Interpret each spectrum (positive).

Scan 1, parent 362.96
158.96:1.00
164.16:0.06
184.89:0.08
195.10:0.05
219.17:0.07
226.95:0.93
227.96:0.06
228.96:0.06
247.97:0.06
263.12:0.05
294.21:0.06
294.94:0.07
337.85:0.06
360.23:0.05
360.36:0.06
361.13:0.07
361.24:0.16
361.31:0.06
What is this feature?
Reads as inorganic or metal-containing ion. Confidence 0.80. Observed at 11.6 min.

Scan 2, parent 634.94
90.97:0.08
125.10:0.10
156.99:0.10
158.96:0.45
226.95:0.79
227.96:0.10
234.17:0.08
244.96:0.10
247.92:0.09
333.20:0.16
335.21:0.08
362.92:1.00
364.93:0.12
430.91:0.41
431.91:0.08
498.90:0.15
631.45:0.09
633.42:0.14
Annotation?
Reads as inorganic or metal-containing ion. A better scan would help confirm this. Confidence 0.76. Observed at 11.2 min.

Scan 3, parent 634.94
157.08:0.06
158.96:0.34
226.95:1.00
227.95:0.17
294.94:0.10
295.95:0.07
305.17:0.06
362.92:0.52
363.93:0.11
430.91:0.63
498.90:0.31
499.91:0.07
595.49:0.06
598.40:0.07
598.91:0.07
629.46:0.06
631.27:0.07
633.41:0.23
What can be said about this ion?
Reads as inorganic or metal-containing ion. A better scan would help confirm this. Confidence 0.64. Observed at 11.7 min.

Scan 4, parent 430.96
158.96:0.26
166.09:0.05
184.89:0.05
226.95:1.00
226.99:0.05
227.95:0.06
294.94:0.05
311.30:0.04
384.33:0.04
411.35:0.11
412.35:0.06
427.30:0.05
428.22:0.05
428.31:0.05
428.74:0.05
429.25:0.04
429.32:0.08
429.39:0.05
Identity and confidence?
Reads as inorganic or metal-containing ion. Confidence 0.80. Observed at 10.5 min.

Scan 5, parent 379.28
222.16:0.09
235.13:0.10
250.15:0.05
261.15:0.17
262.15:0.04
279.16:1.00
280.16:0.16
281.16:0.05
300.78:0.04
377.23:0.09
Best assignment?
Best ion formula, uncertain: C23H39O4+. Confidence 0.68. Observed at 6.8 min.

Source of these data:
Sample origin: Cyanobacteria
Mass spectrometer: maXis
Preparation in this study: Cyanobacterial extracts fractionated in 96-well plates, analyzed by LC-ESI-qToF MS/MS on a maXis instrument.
Method: LC-ESI-qToF MS/MS, maXis
Title: Cyanobacteria
